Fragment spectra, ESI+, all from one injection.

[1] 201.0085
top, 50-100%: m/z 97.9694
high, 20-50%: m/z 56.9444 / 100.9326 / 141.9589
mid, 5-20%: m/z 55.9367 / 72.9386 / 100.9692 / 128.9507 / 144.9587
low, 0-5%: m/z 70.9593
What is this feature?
Likely inorganic or metal-containing ion. RT = 14.3 min

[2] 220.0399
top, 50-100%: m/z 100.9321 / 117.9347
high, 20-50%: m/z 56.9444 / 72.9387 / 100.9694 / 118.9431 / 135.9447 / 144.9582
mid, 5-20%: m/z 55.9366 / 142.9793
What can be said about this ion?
Likely inorganic or metal-containing ion. RT = 14.3 min

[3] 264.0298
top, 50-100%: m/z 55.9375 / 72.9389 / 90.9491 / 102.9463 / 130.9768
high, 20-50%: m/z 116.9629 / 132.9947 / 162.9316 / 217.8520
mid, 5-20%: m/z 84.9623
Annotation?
Likely inorganic or metal-containing ion. RT = 14.4 min

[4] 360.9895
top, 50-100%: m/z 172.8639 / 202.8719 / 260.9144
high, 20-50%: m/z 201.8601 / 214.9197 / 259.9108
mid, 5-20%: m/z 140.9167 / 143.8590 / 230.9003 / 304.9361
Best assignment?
Likely inorganic or metal-containing ion. RT = 14.4 min

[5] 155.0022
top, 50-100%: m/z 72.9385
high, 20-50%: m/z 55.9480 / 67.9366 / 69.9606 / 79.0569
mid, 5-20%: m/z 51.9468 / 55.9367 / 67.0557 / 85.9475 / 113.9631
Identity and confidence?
Likely inorganic or metal-containing ion. RT = 14.4 min

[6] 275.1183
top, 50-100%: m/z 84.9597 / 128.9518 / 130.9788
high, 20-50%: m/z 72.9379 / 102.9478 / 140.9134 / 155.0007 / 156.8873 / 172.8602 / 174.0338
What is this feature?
Likely inorganic or metal-containing ion. RT = 14.4 min

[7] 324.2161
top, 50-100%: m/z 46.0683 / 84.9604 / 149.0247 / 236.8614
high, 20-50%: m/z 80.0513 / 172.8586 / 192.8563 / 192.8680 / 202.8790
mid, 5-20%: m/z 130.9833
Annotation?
Ion formula probably C18H30NO4+. This scan alone may not settle the call. Much of the strong signal is not assigned to this ion. RT = 14.4 min

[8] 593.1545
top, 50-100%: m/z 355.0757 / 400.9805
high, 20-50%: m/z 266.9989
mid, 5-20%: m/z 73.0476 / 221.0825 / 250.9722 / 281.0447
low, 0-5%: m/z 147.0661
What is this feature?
Likely siloxane background ion. RT = 14.7 min

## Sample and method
Mass spectrometer: TripleTOF 5600
Study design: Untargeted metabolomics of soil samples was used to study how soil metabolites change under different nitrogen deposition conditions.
Method: positive mode, TripleTOF 5600
Run type: pooled QC
Dataset: Nitrogen deposition soil samples
